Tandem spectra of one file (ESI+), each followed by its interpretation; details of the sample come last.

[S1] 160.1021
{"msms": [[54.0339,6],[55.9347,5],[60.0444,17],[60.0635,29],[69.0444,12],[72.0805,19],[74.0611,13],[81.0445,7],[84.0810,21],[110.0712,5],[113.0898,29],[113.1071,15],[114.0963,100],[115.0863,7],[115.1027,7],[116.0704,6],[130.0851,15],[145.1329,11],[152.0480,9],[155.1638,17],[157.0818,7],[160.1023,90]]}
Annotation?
Neutral losses: CH2O2 to 114.0963. By mass alone: 113.1071 C6H13N2+, 84.0810 C5H10N+. Often a marker: 84.0810 (lysine or pipecolate immonium); isomers are possible.

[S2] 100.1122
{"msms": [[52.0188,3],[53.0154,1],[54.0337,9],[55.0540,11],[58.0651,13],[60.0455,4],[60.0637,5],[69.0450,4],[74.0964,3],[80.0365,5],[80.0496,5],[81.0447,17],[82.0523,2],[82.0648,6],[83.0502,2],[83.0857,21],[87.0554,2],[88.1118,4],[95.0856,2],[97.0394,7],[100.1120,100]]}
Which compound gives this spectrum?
Composition C6H14N+; not identified further.

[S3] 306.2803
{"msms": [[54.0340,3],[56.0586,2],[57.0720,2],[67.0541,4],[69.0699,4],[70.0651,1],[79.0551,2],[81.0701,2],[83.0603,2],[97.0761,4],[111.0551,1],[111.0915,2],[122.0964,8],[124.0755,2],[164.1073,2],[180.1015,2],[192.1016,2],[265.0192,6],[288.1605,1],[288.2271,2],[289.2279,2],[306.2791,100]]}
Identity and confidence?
Tentative composition C20H36NO+.

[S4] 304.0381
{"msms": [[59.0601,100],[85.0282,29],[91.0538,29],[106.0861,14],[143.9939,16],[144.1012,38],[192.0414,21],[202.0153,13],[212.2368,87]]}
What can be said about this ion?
By mass alone: 91.0538 C7H7+, 85.0282 C4H5O2+, 59.0601 C2H7N2+. Often a marker: 91.0538 (benzyl or tropylium); isomers are possible.

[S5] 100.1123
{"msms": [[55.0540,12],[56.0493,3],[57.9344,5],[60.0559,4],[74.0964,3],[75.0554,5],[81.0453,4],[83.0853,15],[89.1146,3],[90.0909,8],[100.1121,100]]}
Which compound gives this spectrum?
Neutral losses: NH3 to 83.0853, C2H7N to 55.0540. By mass alone: 83.0853 C6H11+, 74.0964 C4H12N+, 56.0493 C3H6N+, 55.0540 C4H7+.

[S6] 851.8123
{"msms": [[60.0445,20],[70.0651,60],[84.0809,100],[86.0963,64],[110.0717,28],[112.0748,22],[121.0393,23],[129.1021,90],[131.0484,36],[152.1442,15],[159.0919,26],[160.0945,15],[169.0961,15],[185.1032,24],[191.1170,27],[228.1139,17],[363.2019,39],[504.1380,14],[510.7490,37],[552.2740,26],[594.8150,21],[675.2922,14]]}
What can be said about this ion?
By mass alone: 159.0919 C10H11N2+, 129.1021 C6H13N2O+, 86.0963 C5H12N+, 84.0809 C5H10N+, 70.0651 C4H8N+, 60.0445 C2H6NO+. Often a marker: 159.0919 (tryptophan immonium), 86.0963 (leucine or isoleucine immonium), 84.0809 (lysine or pipecolate immonium); isomers are possible.

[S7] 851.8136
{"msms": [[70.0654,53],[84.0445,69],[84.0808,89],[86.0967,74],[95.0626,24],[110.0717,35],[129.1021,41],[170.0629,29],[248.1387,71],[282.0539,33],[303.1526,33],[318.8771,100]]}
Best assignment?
By mass alone: 129.1021 C6H13N2O+, 86.0967 C5H12N+, 84.0808 C5H10N+, 84.0445 C4H6NO+, 70.0654 C4H8N+. Often a marker: 86.0967 (leucine or isoleucine immonium), 84.0808 (lysine or pipecolate immonium), 84.0445 (glutamate or glutamine fragment); isomers are possible.

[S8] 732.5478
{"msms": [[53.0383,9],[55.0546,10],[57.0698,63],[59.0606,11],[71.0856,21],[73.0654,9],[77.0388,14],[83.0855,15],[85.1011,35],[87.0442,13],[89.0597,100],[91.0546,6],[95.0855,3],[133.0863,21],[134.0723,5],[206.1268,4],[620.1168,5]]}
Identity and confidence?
[M+NH4]+ of C36H74O13; a weak lead is CCCCCCCCCCCCOCCOCCOCCOCCOCCOCCOCCOCCOCCOCCOCCOCCO or something close to it. Estimated probability 0.53.
Annotated peaks: m/z 53.0383 C4H5+; m/z 55.0546 C4H7+; m/z 57.0698 C4H9+; m/z 71.0856 C5H11+; m/z 73.0654 C4H9O+; m/z 77.0388 C6H5+; m/z 83.0855 C6H11+; m/z 85.1011 C6H13+; m/z 87.0442 C4H7O2+; m/z 89.0597 C4H9O2+; m/z 91.0546 C7H7+; m/z 133.0863 C6H13O3+
Candidates for C36H74O13 [M+NH4]+, with the chance of each: CCCCCCCCCCCCOCCOCCOCCOCCOCCOCCOCCOCCOCCOCCOCCOCCO, p=0.53; none of these, p=0.47

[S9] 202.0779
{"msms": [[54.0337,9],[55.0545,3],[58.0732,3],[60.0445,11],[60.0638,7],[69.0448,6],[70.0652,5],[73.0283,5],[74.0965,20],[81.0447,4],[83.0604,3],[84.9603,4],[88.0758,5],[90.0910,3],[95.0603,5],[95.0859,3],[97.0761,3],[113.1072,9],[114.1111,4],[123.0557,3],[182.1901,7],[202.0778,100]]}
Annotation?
By mass alone: 123.0557 C6H7N2O+, 73.0283 C3H5O2+, 60.0445 C2H6NO+.

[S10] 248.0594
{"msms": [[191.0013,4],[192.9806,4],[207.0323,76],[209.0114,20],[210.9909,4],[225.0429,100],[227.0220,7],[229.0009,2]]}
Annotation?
Likely siloxane background ion. Estimated probability 0.95.

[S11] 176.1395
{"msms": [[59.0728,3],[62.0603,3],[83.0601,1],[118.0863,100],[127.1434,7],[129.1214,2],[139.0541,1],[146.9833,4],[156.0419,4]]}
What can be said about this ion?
Tentative composition C7H18N3O2+. Estimated probability 0.74.
Annotated peaks: m/z 118.0863 C5H12NO2+ (loss of C2H6N2)
Candidates for C7H14N2O2 [M+NH4]+, with the chance of each: 3-[Bis(2-hydroxyethyl)amino]propanenitrile, N#CCCN(CCO)CCO, p=0.14; none of these, p=0.86

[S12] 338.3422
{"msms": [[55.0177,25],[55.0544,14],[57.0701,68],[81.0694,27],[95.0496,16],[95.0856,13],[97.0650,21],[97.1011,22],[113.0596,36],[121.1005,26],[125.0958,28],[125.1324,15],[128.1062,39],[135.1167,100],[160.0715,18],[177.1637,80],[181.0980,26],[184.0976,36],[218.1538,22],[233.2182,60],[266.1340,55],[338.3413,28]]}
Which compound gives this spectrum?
Tentative composition C22H44NO+. Estimated probability 0.86.
Annotated peaks: m/z 55.0177 C3H3O+; m/z 55.0544 C4H7+; m/z 57.0701 C4H9+; m/z 81.0694 C6H9+; m/z 95.0496 C6H7O+; m/z 95.0856 C7H11+; m/z 97.0650 C6H9O+; m/z 97.1011 C7H13+; m/z 121.1005 C9H13+; m/z 125.0958 C8H13O+; m/z 125.1324 C9H17+; m/z 128.1062 C7H14NO+; m/z 135.1167 C10H15+; m/z 177.1637 C13H21+; m/z 338.3413 precursor

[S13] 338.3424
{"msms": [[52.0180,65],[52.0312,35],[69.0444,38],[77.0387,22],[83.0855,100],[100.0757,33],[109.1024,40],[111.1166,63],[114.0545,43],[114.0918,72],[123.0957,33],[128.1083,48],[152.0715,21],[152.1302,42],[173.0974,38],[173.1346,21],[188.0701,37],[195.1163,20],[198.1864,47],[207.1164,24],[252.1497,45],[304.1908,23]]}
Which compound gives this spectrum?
Tentative composition C22H44NO+.

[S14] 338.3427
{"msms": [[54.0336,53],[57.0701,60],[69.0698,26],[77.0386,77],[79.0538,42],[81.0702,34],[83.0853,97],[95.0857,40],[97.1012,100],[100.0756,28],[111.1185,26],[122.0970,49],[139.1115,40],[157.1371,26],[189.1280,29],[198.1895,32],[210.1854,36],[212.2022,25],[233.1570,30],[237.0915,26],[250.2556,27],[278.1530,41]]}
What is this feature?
Tentative composition C22H44NO+. Estimated probability 0.59.
Annotated peaks: m/z 54.0336 C3H4N+; m/z 57.0701 C4H9+; m/z 69.0698 C5H9+; m/z 77.0386 C6H5+; m/z 79.0538 C6H7+; m/z 81.0702 C6H9+; m/z 83.0853 C6H11+; m/z 95.0857 C7H11+; m/z 97.1012 C7H13+; m/z 100.0756 C5H10NO+; m/z 122.0970 C8H12N+; m/z 139.1115 C9H15O+; m/z 210.1854 C13H24NO+

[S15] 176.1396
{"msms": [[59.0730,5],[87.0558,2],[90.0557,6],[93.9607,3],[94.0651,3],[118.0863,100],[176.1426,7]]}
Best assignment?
Likely formula C7H17N3O2 ([M+H]+, ion C7H18N3O2+). Estimated probability 0.74.
Annotated peaks: m/z 90.0557 C3H8NO2+ (loss of C4H10N2); m/z 118.0863 C5H12NO2+ (loss of C2H6N2)
Candidates for C7H14N2O2 [M+NH4]+, with the chance of each: 3-[Bis(2-hydroxyethyl)amino]propanenitrile, N#CCCN(CCO)CCO, p=0.12; none of these, p=0.88

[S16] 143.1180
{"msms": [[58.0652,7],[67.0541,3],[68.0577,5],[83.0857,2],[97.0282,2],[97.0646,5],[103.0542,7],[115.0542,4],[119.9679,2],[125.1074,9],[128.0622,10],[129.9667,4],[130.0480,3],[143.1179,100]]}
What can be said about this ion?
Tentative composition C7H15N2O+.

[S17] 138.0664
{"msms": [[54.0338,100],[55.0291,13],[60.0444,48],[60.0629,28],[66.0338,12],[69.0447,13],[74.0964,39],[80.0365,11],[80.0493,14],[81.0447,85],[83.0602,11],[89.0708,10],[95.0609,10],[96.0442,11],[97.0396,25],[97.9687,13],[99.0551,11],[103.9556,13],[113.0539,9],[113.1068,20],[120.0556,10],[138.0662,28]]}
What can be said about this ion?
Likely formula C6H7N3O ([M+H]+, ion C6H8N3O+). Estimated probability 0.84.
Annotated peaks: m/z 54.0338 C3H4N+ (loss of C3H4N2O); m/z 55.0291 C2H3N2+ (loss of C4H5NO); m/z 60.0444 C2H6NO+ (loss of C4H2N2); m/z 66.0338 C4H4N+ (loss of C2H4N2O); m/z 69.0447 C3H5N2+ (loss of C3H3NO); m/z 80.0365 C4H4N2+•; m/z 80.0493 C5H6N+ (loss of CH2N2O); m/z 81.0447 C4H5N2+ (loss of C2H3NO); m/z 83.0602 C4H7N2+ (loss of C2HNO); m/z 95.0609 C5H7N2+ (loss of HNCO); m/z 96.0442 C5H6NO+ (loss of CH2N2); m/z 97.0396 C4H5N2O+ (loss of C2H3N); m/z 99.0551 C4H7N2O+ (loss of C2HN); m/z 120.0556 C6H6N3+ (loss of H2O); m/z 138.0662 precursor

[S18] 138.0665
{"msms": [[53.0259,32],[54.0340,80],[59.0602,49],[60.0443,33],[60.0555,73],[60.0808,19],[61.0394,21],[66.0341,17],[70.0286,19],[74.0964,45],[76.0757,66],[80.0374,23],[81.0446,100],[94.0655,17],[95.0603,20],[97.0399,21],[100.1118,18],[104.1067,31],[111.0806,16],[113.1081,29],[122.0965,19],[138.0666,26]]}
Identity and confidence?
Likely formula C6H7N3O ([M+H]+, ion C6H8N3O+).

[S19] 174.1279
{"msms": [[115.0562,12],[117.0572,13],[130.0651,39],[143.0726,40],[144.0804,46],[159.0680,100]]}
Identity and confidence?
Likely formula C12H15N ([M+H]+, ion C12H16N+).

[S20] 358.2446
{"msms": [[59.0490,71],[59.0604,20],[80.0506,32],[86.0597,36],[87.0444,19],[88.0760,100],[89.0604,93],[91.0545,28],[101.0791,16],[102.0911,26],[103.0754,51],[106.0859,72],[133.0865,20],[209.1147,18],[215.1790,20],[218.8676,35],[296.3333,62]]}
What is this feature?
Tentative composition C15H36NO8+. Estimated probability 0.59.
Annotated peaks: m/z 59.0490 C3H7O+; m/z 87.0444 C4H7O2+; m/z 89.0604 C4H9O2+; m/z 91.0545 C7H7+; m/z 103.0754 C5H11O2+; m/z 133.0865 C6H13O3+

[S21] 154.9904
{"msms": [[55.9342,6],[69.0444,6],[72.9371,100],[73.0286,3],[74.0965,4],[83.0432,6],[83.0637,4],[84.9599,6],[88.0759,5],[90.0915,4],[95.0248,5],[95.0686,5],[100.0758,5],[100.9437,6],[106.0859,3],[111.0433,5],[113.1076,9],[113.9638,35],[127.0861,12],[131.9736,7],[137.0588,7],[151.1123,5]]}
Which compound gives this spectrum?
No annotation.

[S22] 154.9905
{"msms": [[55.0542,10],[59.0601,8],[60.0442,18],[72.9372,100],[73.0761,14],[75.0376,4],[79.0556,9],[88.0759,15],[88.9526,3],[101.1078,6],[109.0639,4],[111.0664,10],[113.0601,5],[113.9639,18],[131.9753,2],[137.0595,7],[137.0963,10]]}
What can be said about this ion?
Unknown.
